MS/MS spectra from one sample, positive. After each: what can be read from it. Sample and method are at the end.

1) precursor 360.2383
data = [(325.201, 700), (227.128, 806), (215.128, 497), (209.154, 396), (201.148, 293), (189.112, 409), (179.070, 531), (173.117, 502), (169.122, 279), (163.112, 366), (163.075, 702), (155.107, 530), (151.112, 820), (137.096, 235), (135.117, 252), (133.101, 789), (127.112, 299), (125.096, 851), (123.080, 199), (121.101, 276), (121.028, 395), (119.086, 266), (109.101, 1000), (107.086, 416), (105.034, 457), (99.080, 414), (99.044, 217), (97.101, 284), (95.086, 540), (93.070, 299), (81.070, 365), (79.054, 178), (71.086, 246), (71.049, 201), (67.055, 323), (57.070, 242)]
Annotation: Best ion formula, uncertain: C18H34NO6+. A better scan would help confirm this. Confidence 0.90. It comes off at 224 s.
Peaks: m/z 57.070 C4H9+; m/z 67.055 C5H7+; m/z 71.049 C4H7O+; m/z 71.086 C5H11+; m/z 79.054 C6H7+; m/z 81.070 C6H9+; m/z 93.070 C7H9+; m/z 95.086 C7H11+; m/z 97.101 C7H13+; m/z 99.044 C5H7O2+; m/z 99.080 C6H11O+; m/z 105.034 C7H5O+; m/z 107.086 C8H11+; m/z 109.101 C8H13+; m/z 119.086 C9H11+; m/z 121.028 C7H5O2+; m/z 127.112 C8H15O+; m/z 133.101 C10H13+; m/z 135.117 C10H15+; m/z 137.096 C9H13O+; m/z 151.112 C10H15O+; m/z 155.107 C9H15O2+; m/z 163.075 C10H11O2+; m/z 163.112 C11H15O+; m/z 169.122 C10H17O2+; m/z 173.117 C9H17O3+; m/z 179.070 C10H11O3+; m/z 189.112 C9H17O4+; m/z 201.148 C11H21O3+; m/z 209.154 C13H21O2+; m/z 215.128 C11H19O4+; m/z 227.128 C12H19O4+; m/z 325.201 C18H29O5+ loss of H2O + NH3

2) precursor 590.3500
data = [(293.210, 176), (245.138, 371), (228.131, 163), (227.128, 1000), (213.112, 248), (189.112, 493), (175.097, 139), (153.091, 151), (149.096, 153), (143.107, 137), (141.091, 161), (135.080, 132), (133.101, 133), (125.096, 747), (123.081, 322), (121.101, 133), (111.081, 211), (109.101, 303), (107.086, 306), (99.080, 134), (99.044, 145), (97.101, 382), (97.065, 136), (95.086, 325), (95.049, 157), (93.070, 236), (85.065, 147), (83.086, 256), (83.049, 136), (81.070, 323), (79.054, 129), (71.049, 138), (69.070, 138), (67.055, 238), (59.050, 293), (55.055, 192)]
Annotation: Small ions: 149.096 C10H13O+, 133.101 C10H13+, 111.081 C7H11O+, 109.101 C8H13+, 107.086 C8H11+, 97.101 C7H13+, 95.086 C7H11+, 93.070 C7H9+, 85.065 C5H9O+, 83.086 C6H11+, 83.049 C5H7O+, 81.070 C6H9+, 79.054 C6H7+, 71.049 C4H7O+, 69.070 C5H9+, 67.055 C5H7+, 59.050 C3H7O+, 55.055 C4H7+. Formula candidates: C36H48NO6+ (96% of fragment height). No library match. It comes off at 225 s.

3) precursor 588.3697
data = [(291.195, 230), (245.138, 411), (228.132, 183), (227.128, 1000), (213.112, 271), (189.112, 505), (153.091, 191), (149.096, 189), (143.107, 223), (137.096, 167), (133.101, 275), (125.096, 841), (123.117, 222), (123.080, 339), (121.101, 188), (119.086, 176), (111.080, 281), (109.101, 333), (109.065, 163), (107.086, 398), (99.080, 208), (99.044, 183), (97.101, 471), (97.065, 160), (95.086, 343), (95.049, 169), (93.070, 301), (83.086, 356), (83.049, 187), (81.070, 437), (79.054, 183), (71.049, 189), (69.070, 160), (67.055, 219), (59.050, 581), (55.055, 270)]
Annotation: Formula candidates: C37H50NO5+ (100% of fragment height). If C37H50NO5+: main product ions: 291.195 C18H27O3+, 245.138 C12H21O5+, 227.128 C12H19O4+, 213.112 C11H17O4+, 189.112 C9H17O4+, 153.091 C9H13O2+, 149.096 C10H13O+, 143.107 C8H15O2+, 137.096 C9H13O+, 133.101 C10H13+, 123.117 C9H15+, 119.086 C9H11+, 111.080 C7H11O+, 109.101 C8H13+, 109.065 C7H9O+, 107.086 C8H11+, 99.080 C6H11O+, 99.044 C5H7O2+, 97.101 C7H13+, 97.065 C6H9O+, 95.086 C7H11+, 95.049 C6H7O+, 93.070 C7H9+, 83.086 C6H11+, 83.049 C5H7O+, 81.070 C6H9+, 79.054 C6H7+, 71.049 C4H7O+, 69.070 C5H9+, 67.055 C5H7+, 59.050 C3H7O+, 55.055 C4H7+. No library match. It comes off at 225 s.

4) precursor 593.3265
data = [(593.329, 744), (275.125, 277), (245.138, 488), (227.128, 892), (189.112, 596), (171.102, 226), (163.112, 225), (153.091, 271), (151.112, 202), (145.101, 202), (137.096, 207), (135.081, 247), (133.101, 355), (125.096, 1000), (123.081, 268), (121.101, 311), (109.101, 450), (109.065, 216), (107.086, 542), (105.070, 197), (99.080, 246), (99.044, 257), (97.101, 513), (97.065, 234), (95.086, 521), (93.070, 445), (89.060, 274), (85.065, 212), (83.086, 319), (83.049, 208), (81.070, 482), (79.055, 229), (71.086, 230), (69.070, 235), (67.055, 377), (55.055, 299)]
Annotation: Small ions: 163.112 C11H15O+, 151.112 C10H15O+, 145.101 C11H13+, 137.096 C9H13O+, 133.101 C10H13+, 109.101 C8H13+, 109.065 C7H9O+, 107.086 C8H11+, 105.070 C8H9+, 99.044 C5H7O2+, 97.101 C7H13+, 97.065 C6H9O+, 95.086 C7H11+, 93.070 C7H9+, 89.060 C4H9O2+, 85.065 C5H9O+, 83.086 C6H11+, 83.049 C5H7O+, 81.070 C6H9+, 79.055 C6H7+, 71.086 C5H11+, 69.070 C5H9+, 67.055 C5H7+, 55.055 C4H7+. Commonly read as 89.060 (polyethylene glycol unit), though other structures fit. Formula candidates: C39H45O5+ (96% of fragment height). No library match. It comes off at 226 s.

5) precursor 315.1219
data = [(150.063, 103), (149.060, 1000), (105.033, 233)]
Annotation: [M+H]+ of C18H18O5, probably Diethylene glycol dibenzoate, O=C(OCCOCCOC(=O)c1ccccc1)c1ccccc1. Confidence 0.84. It comes off at 226 s.
Peaks: m/z 105.033 C7H5O+ benzoyl; m/z 149.060 C9H9O2+
Chance of each structure for C18H18O5 [M+H]+: 0.84 Diethylene glycol dibenzoate, O=C(OCCOCCOC(=O)c1ccccc1)c1ccccc1; 0.16 none of these

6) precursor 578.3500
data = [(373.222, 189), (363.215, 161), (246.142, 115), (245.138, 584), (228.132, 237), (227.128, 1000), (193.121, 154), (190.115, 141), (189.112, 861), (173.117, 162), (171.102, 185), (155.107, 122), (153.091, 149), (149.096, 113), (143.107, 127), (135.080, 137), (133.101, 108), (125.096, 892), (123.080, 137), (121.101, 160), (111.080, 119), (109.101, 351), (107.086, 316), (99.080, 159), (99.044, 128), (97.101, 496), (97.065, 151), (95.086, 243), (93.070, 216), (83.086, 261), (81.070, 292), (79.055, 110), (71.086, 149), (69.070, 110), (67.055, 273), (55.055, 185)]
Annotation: Best ion formula, uncertain: C28H52NO11+. Confidence 0.57. It comes off at 227 s.
Peaks: m/z 55.055 C4H7+; m/z 67.055 C5H7+; m/z 69.070 C5H9+; m/z 71.086 C5H11+; m/z 79.055 C6H7+; m/z 81.070 C6H9+; m/z 83.086 C6H11+; m/z 93.070 C7H9+; m/z 95.086 C7H11+; m/z 97.065 C6H9O+; m/z 97.101 C7H13+; m/z 99.044 C5H7O2+; m/z 99.080 C6H11O+; m/z 107.086 C8H11+; m/z 109.101 C8H13+; m/z 111.080 C7H11O+; m/z 133.101 C10H13+; m/z 143.107 C8H15O2+; m/z 149.096 C10H13O+; m/z 153.091 C9H13O2+; m/z 155.107 C9H15O2+; m/z 171.102 C9H15O3+; m/z 173.117 C9H17O3+; m/z 189.112 C9H17O4+; m/z 227.128 C12H19O4+; m/z 245.138 C12H21O5+; m/z 373.222 C19H33O7+

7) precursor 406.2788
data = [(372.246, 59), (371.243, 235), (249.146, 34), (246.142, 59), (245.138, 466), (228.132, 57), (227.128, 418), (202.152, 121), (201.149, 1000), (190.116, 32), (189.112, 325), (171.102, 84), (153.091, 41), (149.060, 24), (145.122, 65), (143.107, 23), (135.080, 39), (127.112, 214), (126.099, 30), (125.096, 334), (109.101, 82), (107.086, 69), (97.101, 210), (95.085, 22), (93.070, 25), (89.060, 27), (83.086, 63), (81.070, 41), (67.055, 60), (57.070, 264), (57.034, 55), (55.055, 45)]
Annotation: Best ion formula, uncertain: C20H40NO7+. It comes off at 227 s.
Peaks: m/z 55.055 C4H7+; m/z 57.034 C3H5O+; m/z 57.070 C4H9+; m/z 67.055 C5H7+; m/z 81.070 C6H9+; m/z 83.086 C6H11+; m/z 97.101 C7H13+; m/z 107.086 C8H11+; m/z 109.101 C8H13+; m/z 127.112 C8H15O+; m/z 145.122 C8H17O2+; m/z 153.091 C9H13O2+; m/z 171.102 C9H15O3+; m/z 189.112 C9H17O4+; m/z 201.149 C11H21O3+; m/z 245.138 C12H21O5+; m/z 371.243 C20H35O6+ loss of H2O + NH3

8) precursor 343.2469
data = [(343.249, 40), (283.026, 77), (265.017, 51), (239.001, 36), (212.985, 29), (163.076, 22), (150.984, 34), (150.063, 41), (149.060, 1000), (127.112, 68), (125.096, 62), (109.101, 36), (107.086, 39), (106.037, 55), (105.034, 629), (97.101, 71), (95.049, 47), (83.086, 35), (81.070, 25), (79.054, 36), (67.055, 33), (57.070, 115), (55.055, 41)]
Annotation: Best ion formula, uncertain: C19H35O5+. A better scan would help confirm this. Confidence 0.89. It comes off at 227 s.
Peaks: m/z 55.055 C4H7+; m/z 57.070 C4H9+; m/z 95.049 C6H7O+; m/z 97.101 C7H13+; m/z 105.034 C7H5O+; m/z 127.112 C8H15O+; m/z 149.060 C9H9O2+; m/z 343.249 precursor

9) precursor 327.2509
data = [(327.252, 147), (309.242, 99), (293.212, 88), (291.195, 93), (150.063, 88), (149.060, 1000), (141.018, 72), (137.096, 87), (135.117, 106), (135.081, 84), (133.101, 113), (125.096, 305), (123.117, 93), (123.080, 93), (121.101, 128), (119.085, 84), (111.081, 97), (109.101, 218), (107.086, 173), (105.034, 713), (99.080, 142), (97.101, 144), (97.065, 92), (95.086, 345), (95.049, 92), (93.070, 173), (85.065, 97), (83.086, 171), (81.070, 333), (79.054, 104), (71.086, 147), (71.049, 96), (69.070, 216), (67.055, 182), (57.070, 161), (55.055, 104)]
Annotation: C19H35O4+; most likely C19H34O4 as [M+H]+. No structure assigned. Confidence 0.90. It comes off at 227 s.
Peaks: m/z 55.055 C4H7+; m/z 57.070 C4H9+; m/z 67.055 C5H7+; m/z 69.070 C5H9+; m/z 71.049 C4H7O+; m/z 71.086 C5H11+; m/z 79.054 C6H7+; m/z 81.070 C6H9+; m/z 83.086 C6H11+; m/z 85.065 C5H9O+; m/z 93.070 C7H9+; m/z 95.049 C6H7O+; m/z 95.086 C7H11+; m/z 97.065 C6H9O+; m/z 97.101 C7H13+; m/z 99.080 C6H11O+; m/z 105.034 C7H5O+; m/z 107.086 C8H11+; m/z 109.101 C8H13+; m/z 111.081 C7H11O+; m/z 119.085 C9H11+; m/z 123.117 C9H15+; m/z 133.101 C10H13+; m/z 135.117 C10H15+; m/z 137.096 C9H13O+; m/z 149.060 C9H9O2+; m/z 293.212 C18H29O3+ loss of CH6O; m/z 309.242 C19H33O3+ loss of H2O; m/z 327.252 precursor

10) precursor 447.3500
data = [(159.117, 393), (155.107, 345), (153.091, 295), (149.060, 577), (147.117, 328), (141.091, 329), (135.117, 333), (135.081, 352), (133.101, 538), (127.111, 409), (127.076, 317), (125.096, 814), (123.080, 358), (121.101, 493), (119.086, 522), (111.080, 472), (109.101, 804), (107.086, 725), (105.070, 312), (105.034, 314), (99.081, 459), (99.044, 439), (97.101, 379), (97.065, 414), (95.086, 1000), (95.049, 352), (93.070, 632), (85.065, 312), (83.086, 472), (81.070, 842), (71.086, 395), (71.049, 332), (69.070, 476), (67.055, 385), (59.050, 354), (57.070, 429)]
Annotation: Small ions: 159.117 C12H15+, 155.107 C9H15O2+, 147.117 C11H15+, 141.091 C8H13O2+, 135.117 C10H15+, 133.101 C10H13+, 127.076 C7H11O2+, 119.086 C9H11+, 109.101 C8H13+, 107.086 C8H11+, 105.070 C8H9+, 99.081 C6H11O+, 99.044 C5H7O2+, 97.101 C7H13+, 95.086 C7H11+, 93.070 C7H9+, 83.086 C6H11+, 81.070 C6H9+, 71.086 C5H11+, 71.049 C4H7O+, 69.070 C5H9+, 67.055 C5H7+, 59.050 C3H7O+, 57.070 C4H9+. Formula candidates: C25H51O4S+ (100% of fragment height). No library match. It comes off at 228 s.

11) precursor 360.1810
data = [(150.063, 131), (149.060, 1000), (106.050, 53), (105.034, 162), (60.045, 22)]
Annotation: Best ion formula, uncertain: C20H26NO5+. Confidence 0.53. It comes off at 228 s.
Peaks: m/z 105.034 C7H5O+; m/z 106.050 C3H8NO3+; m/z 149.060 C9H9O2+

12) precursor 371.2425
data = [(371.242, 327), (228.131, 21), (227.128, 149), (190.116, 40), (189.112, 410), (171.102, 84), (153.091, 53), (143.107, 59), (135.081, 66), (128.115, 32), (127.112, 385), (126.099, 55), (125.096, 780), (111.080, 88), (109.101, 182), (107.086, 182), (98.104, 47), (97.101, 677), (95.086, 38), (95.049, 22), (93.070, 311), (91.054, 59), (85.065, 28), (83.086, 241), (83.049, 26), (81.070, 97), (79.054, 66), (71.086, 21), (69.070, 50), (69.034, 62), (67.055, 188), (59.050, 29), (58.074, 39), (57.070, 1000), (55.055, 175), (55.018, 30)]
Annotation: Best ion formula, uncertain: C20H35O6+. Confidence 0.88. It comes off at 229 s.
Peaks: m/z 55.055 C4H7+; m/z 57.070 C4H9+; m/z 67.055 C5H7+; m/z 69.034 C4H5O+; m/z 69.070 C5H9+; m/z 79.054 C6H7+; m/z 81.070 C6H9+; m/z 83.086 C6H11+; m/z 91.054 C7H7+; m/z 93.070 C7H9+; m/z 97.101 C7H13+; m/z 107.086 C8H11+; m/z 109.101 C8H13+; m/z 111.080 C7H11O+; m/z 127.112 C8H15O+; m/z 143.107 C8H15O2+; m/z 153.091 C9H13O2+; m/z 171.102 C9H15O3+; m/z 189.112 C9H17O4+; m/z 227.128 C12H19O4+; m/z 371.242 precursor

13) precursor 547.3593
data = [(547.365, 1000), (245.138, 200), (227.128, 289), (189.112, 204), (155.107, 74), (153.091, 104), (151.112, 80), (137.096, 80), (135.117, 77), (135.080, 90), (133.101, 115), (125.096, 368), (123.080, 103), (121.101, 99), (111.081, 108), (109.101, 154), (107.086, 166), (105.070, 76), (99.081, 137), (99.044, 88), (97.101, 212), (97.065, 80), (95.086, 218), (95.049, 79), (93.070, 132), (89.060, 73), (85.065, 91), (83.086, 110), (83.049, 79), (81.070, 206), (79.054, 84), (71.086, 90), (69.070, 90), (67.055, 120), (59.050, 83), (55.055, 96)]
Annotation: Small ions: 135.117 C10H15+, 133.101 C10H13+, 111.081 C7H11O+, 109.101 C8H13+, 107.086 C8H11+, 105.070 C8H9+, 97.101 C7H13+, 95.086 C7H11+, 93.070 C7H9+, 89.060 C4H9O2+, 83.086 C6H11+, 83.049 C5H7O+, 81.070 C6H9+, 79.054 C6H7+, 71.086 C5H11+, 69.070 C5H9+, 67.055 C5H7+, 59.050 C3H7O+, 55.055 C4H7+. Commonly read as 89.060 (polyethylene glycol unit), though other structures fit. Formula candidates: C27H51N2O9+ (100% of fragment height). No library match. It comes off at 229 s.

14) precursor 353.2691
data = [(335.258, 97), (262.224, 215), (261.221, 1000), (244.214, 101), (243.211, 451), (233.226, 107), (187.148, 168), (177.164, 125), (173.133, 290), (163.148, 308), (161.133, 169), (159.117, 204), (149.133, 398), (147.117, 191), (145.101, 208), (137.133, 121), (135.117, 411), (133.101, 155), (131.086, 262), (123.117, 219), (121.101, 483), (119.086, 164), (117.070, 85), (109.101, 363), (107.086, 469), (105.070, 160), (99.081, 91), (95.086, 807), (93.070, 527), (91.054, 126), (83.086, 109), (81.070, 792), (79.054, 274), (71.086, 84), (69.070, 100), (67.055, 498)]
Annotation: Tentatively the lipid MG 18:3 (C21H36O4, [M+H]+). Confidence 0.57. It comes off at 229 s.
Peaks: m/z 67.055 C5H7+; m/z 69.070 C5H9+; m/z 71.086 C5H11+; m/z 79.054 C6H7+; m/z 81.070 C6H9+; m/z 83.086 C6H11+; m/z 91.054 C7H7+; m/z 93.070 C7H9+; m/z 95.086 C7H11+; m/z 99.081 C6H11O+; m/z 105.070 C8H9+; m/z 107.086 C8H11+; m/z 109.101 C8H13+; m/z 117.070 C9H9+; m/z 119.086 C9H11+; m/z 123.117 C9H15+; m/z 131.086 C10H11+; m/z 133.101 C10H13+; m/z 135.117 C10H15+; m/z 137.133 C10H17+; m/z 145.101 C11H13+; m/z 147.117 C11H15+; m/z 149.133 C11H17+; m/z 159.117 C12H15+; m/z 161.133 C12H17+; m/z 163.148 C12H19+; m/z 173.133 C13H17+; m/z 177.164 C13H21+; m/z 187.148 C14H19+; m/z 233.226 C17H29+; m/z 243.211 C18H27+; m/z 261.221 C18H29O+ loss of C3H8O3; m/z 335.258 C21H35O3+ loss of H2O

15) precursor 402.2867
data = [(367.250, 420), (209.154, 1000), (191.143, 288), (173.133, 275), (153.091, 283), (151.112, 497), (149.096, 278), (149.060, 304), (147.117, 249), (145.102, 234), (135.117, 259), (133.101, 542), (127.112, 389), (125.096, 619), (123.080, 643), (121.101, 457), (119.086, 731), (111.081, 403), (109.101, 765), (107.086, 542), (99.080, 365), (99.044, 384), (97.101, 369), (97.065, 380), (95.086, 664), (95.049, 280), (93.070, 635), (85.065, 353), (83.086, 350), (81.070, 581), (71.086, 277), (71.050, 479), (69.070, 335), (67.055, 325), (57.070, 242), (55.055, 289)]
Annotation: C21H40NO6+; most likely C21H36O6 as [M+NH4]+. No structure assigned. Confidence 0.75. It comes off at 230 s.
Peaks: m/z 55.055 C4H7+; m/z 57.070 C4H9+; m/z 67.055 C5H7+; m/z 69.070 C5H9+; m/z 71.050 C4H7O+; m/z 71.086 C5H11+; m/z 81.070 C6H9+; m/z 83.086 C6H11+; m/z 85.065 C5H9O+; m/z 93.070 C7H9+; m/z 95.049 C6H7O+; m/z 95.086 C7H11+; m/z 97.065 C6H9O+; m/z 97.101 C7H13+; m/z 99.044 C5H7O2+; m/z 99.080 C6H11O+; m/z 107.086 C8H11+; m/z 109.101 C8H13+; m/z 111.081 C7H11O+; m/z 119.086 C9H11+; m/z 127.112 C8H15O+; m/z 133.101 C10H13+; m/z 135.117 C10H15+; m/z 145.102 C11H13+; m/z 147.117 C11H15+; m/z 149.060 C9H9O2+; m/z 149.096 C10H13O+; m/z 151.112 C10H15O+; m/z 153.091 C9H13O2+; m/z 173.133 C13H17+; m/z 191.143 C13H19O+; m/z 209.154 C13H21O2+; m/z 367.250 C21H35O5+ loss of H2O + NH3

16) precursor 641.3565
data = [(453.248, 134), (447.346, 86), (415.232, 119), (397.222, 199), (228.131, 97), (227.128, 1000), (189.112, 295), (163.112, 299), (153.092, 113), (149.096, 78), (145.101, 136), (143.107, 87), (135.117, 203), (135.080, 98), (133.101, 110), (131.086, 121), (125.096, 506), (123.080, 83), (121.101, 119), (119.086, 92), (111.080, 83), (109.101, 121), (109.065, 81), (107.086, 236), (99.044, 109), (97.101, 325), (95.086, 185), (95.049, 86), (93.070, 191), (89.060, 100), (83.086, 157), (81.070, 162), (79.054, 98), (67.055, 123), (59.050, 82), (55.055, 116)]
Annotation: Best ion formula, uncertain: C33H53O12+. This ion alone may not settle the call. Confidence 0.63. It comes off at 230 s.
Peaks: m/z 55.055 C4H7+; m/z 59.050 C3H7O+; m/z 67.055 C5H7+; m/z 79.054 C6H7+; m/z 81.070 C6H9+; m/z 83.086 C6H11+; m/z 89.060 C4H9O2+; m/z 93.070 C7H9+; m/z 95.049 C6H7O+; m/z 95.086 C7H11+; m/z 97.101 C7H13+; m/z 99.044 C5H7O2+; m/z 107.086 C8H11+; m/z 109.065 C7H9O+; m/z 109.101 C8H13+; m/z 111.080 C7H11O+; m/z 119.086 C9H11+; m/z 131.086 C10H11+; m/z 133.101 C10H13+; m/z 135.117 C10H15+; m/z 143.107 C8H15O2+; m/z 145.101 C11H13+; m/z 149.096 C10H13O+; m/z 153.092 C9H13O2+; m/z 163.112 C11H15O+; m/z 189.112 C9H17O4+; m/z 227.128 C12H19O4+; m/z 397.222 C21H33O7+; m/z 415.232 C21H35O8+; m/z 447.346 C28H47O4+; m/z 453.248 C24H37O8+

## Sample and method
Species: Homo sapiens
Acquired on: Q Exactive
This injection: material: colostrum; time: day 7; method: C18 reverse phase, positive ESI, Q Exactive; extract: ethanol-water (9:1)
Accession: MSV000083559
